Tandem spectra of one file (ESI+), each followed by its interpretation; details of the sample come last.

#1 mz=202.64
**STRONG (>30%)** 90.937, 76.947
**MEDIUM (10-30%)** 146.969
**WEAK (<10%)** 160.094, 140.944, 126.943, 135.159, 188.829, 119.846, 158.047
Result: Likely inorganic or metal-containing ion. Confidence 0.65. Elutes at 14.0 min.

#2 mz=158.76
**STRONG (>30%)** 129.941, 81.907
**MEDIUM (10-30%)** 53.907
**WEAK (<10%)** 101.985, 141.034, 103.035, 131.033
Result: Likely inorganic or metal-containing ion. Confidence 0.65. Elutes at 14.9 min.

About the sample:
Source: Mus musculus
Acquired on: LTQ FT
Preparation in this study: Tissue sections analysed by nanospray desorption electrospray ionization (nanoDESI) on LTQ FT with data-dependent acquisition; various spray solvents (methanol, acetonitrile, acetone, ethyl acetate) and m/z ranges.
Material: limb tissue section
Project: mouse embryo tissue section nanoDESI data dependent collection
